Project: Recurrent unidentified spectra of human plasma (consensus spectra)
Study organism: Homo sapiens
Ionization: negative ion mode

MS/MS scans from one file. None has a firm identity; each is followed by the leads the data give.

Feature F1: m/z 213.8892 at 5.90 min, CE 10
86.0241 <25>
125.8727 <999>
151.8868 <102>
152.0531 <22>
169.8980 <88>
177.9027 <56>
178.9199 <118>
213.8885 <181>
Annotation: Reads as inorganic or metal-containing ion.

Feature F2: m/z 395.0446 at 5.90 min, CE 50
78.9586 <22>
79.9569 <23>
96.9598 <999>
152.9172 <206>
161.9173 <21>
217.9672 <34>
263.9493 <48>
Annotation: Reads as inorganic or metal-containing ion.

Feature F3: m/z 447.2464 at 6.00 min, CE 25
230.1513 <32>
340.1880 <49> C16H26N3O5-
401.2403 <999> C18H33N4O6- (loss of CH2O2)
402.2438 <170>
Annotation: Best ion formula, uncertain: C19H35N4O8-.

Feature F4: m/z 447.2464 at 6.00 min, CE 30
86.0252 <28>
170.0827 <45> C8H12NO3-
230.1513 <164> C10H20N3O3-
256.1306 <44> C11H18N3O4-
340.1880 <133> C16H26N3O5-
381.2144 <26>
383.2301 <38>
401.2404 <999> C18H33N4O6- (loss of CH2O2)
402.2439 <174>
Annotation: Best ion formula, uncertain: C19H35N4O8-.

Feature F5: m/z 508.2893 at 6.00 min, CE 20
266.1622 <32> C12H20N5O2-
304.9139 <32>
508.2882 <999> C23H38N7O6- precursor
Annotation: Likely formula C23H39N7O6 ([M-H]-, ion C23H38N7O6-). Class: Polypeptides. This scan alone may not settle the call.
Ranked candidates for C23H39N7O6 [M-H]-: CC(C)CC(NC(=O)CNC(=O)C(CC(C)C)NC(=O)C(N)Cc1cnc[nH]1)C(=O)NC(C)C(=O)O, p=0.16 | none of these, p=0.84

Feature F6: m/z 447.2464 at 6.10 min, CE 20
401.2402 <999> C18H33N4O6- (loss of CH2O2)
402.2437 <172>
Annotation: Best ion formula, uncertain: C19H35N4O8-. This scan alone may not settle the call.

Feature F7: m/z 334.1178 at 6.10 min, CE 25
88.0401 <253> C3H6NO2-
96.9598 <26>
209.0927 <304> C10H13N2O3-
210.0960 <24>
214.0175 <50>
219.8451 <28>
254.1508 <39>
298.1405 <999> C13H20N3O5- (loss of HCl)
299.1440 <107>
Annotation: Best ion formula, uncertain: C13H21ClN3O5-.
Ranked candidates for C13H21N3O5 [M+Cl]-: CC(NC(=O)C(NC(=O)C1CCC(=O)N1)C(C)C)C(=O)O (in silico), p=0.10 | none of these, p=0.90

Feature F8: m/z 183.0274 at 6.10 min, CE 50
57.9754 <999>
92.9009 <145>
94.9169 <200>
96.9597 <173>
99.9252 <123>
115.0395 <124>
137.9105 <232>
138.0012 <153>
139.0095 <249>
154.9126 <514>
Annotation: Reads as inorganic or metal-containing ion.

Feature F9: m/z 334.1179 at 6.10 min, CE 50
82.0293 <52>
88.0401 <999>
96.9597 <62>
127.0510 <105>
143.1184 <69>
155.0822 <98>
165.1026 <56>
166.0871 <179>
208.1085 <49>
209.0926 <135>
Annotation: Small ions: 155.0822 C7H11N2O2-, 127.0510 C5H7N2O2-, 88.0401 C3H6NO2-, 82.0293 C4H4NO-.

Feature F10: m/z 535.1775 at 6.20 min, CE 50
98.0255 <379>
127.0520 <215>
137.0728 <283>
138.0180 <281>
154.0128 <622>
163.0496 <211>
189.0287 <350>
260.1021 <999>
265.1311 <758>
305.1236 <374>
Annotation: Not annotated.

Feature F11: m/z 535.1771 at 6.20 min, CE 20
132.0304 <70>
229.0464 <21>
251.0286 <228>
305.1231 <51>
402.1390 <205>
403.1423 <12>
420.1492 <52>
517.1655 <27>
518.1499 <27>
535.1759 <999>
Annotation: Candidate ion formulas, none certain: C21H31N2O14- 0.64; C25H31N2O9S- 0.10. Top candidate: [M-H]- of C21H32N2O14. Assuming C21H31N2O14-: peaks explained: 518.1499 C21H28NO14-, 517.1655 C21H29N2O13-, 420.1492 C17H26NO11-, 402.1390 C17H24NO10-, 305.1231 C13H21O8-, 229.0464 C8H9N2O6-, 132.0304 C4H6NO4-. Mass differences fit NH3 to 518.1499, H2O to 517.1655.

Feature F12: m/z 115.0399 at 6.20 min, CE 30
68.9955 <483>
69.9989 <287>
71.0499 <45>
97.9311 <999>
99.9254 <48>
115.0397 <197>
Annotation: Likely formula C5H8O3 ([M-H]-, ion C5H7O3-). Some main peaks are unassigned, so the spectrum may be mixed.

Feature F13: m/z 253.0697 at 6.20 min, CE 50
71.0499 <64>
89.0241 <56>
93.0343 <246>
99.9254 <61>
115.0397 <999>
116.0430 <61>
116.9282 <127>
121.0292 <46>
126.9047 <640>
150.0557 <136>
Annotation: Small ions: 115.0397 C5H7O3-, 93.0343 C6H5O-, 89.0241 C3H5O3-, 71.0499 C4H7O-.

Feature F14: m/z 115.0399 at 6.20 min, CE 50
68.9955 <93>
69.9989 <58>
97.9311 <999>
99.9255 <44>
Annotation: The ion is C5H7O3-. This scan alone may not settle the call. Some main peaks are unassigned, so the spectrum may be mixed.

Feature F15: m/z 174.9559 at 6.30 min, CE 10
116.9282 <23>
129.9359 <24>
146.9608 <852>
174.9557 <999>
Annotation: Reads as inorganic or metal-containing ion.

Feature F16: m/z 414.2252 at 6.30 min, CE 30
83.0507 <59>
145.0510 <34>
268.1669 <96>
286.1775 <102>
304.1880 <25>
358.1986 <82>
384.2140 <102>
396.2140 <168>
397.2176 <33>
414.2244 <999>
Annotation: Candidate ion formulas, none certain: C19H32N3O7- 0.60; C17H37NO8P- 0.20. Top candidate: [M-H]- of C19H33N3O7. Assuming C19H32N3O7-: fragments: 396.2140 C19H30N3O6-, 384.2140 C18H30N3O6-, 358.1986 C16H28N3O6-, 304.1880 C13H26N3O5-, 286.1775 C13H24N3O4-, 268.1669 C13H22N3O3-, 145.0510 C6H9O4-, 83.0507 C5H7O-. Mass differences fit H2O to 396.2140, CH2O to 384.2140, C6H10O4 to 268.1669.

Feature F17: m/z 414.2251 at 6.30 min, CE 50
81.0350 <153> C5H5O-
83.0507 <999> C5H7O-
84.0541 <40>
100.0772 <201> C5H10NO-
144.0670 <46> C6H10NO3-
230.1514 <68> C10H20N3O3-
238.1563 <40> C12H20N3O2-
256.1668 <91> C12H22N3O3-
268.1668 <153> C13H22N3O3-
286.1774 <205> C13H24N3O4-
Annotation: Best ion formula, uncertain: C19H32N3O7-.

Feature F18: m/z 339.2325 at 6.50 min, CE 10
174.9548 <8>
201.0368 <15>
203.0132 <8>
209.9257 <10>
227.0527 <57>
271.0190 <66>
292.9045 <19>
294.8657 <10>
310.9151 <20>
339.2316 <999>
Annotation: Best ion formula, uncertain: C23H31O2-. This scan alone may not settle the call.

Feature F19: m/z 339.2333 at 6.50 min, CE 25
89.0242 <23>
115.0400 <41>
163.1128 <352> C11H15O-
164.1158 <23>
203.0322 <59>
208.9529 <27>
227.0531 <26>
294.8656 <19>
320.9357 <21>
339.2326 <999> C23H31O2- precursor
Annotation: Tentatively 2,2`-Methylenebis(6-tert-butyl-p-cresol), Cc1cc(Cc2cc(C)cc(C(C)(C)C)c2O)c(O)c(C(C)(C)C)c1 or a related isomer (C23H32O2, [M-H]-). Class: Benzene and substituted derivatives.
Ranked candidates for C23H32O2 [M-H]-: 2,2`-Methylenebis(6-tert-butyl-p-cresol), Cc1cc(Cc2cc(C)cc(C(C)(C)C)c2O)c(O)c(C(C)(C)C)c1, p=0.44 | Cc1ccc(Cc2ccc(C)c(C(C)(C)C)c2O)c(O)c1C(C)(C)C, p=0.09 | Cc1cc(O)c(C(C)(C)C)cc1Cc1cc(C(C)(C)C)c(O)cc1C, p=0.04 | CCCCc1cc(C)cc(Cc2cc(C)cc(CCCC)c2O)c1O, p=0.03 | none of these, p=0.40

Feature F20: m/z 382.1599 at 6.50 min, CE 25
178.8836 <21>
179.0573 <35>
314.1721 <999> C14H24N3O5- (loss of CHNaO2)
315.1755 <124>
318.1438 <51> C14H21N3NaO4- (loss of CH2O2 + H2O)
328.8523 <30>
336.1547 <134> C14H23N3NaO5- (loss of CH2O2)
Annotation: Best ion formula, uncertain: C15H25N3NaO7-. Another ion of the same compound would help confirm this.

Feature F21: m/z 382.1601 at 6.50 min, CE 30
187.1091 <62> C8H15N2O3-
274.8778 <29>
297.1458 <39>
314.1722 <999> C14H24N3O5- (loss of CHNaO2)
315.1755 <118>
318.1437 <110> C14H21N3NaO4- (loss of CH2O2 + H2O)
336.1553 <89>
Annotation: Best ion formula, uncertain: C15H25N3NaO7-. Another ion of the same compound would help confirm this.

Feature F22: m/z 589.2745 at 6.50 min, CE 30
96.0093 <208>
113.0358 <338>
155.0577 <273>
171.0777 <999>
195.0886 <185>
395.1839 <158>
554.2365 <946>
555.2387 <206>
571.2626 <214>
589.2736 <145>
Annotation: Mass differences fit H2O to 571.2626, H2O + NH3 to 554.2365. Small ions: 171.0777 C7H11N2O3-, 113.0358 C4H5N2O2-, 96.0093 C4H2NO2-.

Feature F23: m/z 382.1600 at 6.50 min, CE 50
83.0506 <843> C5H7O-
126.0560 <176> C6H8NO2-
143.1193 <600> C7H15N2O-
168.1144 <446> C8H14N3O-
169.0980 <113> C8H13N2O2-
186.1245 <125> C8H16N3O2-
187.1090 <999> C8H15N2O3-
209.0908 <290> C8H14N2NaO3-
274.8783 <149>
314.1727 <230> C14H24N3O5- (loss of CHNaO2)
Annotation: Best ion formula, uncertain: C15H25N3NaO7-. Another ion of the same compound would help confirm this.

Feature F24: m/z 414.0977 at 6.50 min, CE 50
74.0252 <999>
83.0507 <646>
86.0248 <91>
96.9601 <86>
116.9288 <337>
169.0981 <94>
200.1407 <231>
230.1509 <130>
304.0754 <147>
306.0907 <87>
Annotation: Small ions: 169.0981 C8H13N2O2-, 86.0248 C3H4NO2-, 83.0507 C5H7O-, 74.0252 C2H4NO2-.

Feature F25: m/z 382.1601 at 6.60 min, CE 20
178.8837 <28>
314.1721 <999> C14H24N3O5- (loss of CHNaO2)
315.1758 <126>
328.8525 <61>
336.1549 <196> C14H23N3NaO5- (loss of CH2O2)
Annotation: Best ion formula, uncertain: C15H25N3NaO7-. Another ion of the same compound would help confirm this.

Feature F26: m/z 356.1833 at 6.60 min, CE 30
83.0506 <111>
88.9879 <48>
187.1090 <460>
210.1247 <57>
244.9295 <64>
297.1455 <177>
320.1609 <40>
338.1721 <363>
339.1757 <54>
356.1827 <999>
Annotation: Candidate ion formulas, none certain: C16H26N3O6- 0.79. Top candidate: [M-H]- of C16H27N3O6. Assuming C16H26N3O6-: peaks explained: 338.1721 C16H24N3O5-, 320.1609 C16H22N3O4-, 297.1455 C14H21N2O5-, 210.1247 C10H16N3O2-, 187.1090 C8H15N2O3-, 88.9879 C2HO4-, 83.0506 C5H7O-. Mass differences fit H2O to 338.1721, C6H10O4 to 210.1247.

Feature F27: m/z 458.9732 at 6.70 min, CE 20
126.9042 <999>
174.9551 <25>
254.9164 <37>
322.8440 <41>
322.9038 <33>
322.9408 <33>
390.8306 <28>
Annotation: Reads as inorganic or metal-containing ion.

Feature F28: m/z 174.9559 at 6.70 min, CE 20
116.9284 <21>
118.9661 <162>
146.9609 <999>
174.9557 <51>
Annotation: Reads as inorganic or metal-containing ion.

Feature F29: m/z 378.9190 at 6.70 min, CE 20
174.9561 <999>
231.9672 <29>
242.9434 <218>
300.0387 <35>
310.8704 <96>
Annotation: Reads as inorganic or metal-containing ion.

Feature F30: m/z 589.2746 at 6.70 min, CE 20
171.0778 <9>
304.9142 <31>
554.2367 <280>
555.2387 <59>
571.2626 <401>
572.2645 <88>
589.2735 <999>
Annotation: Mass differences fit H2O to 571.2626, H2O + NH3 to 554.2367.
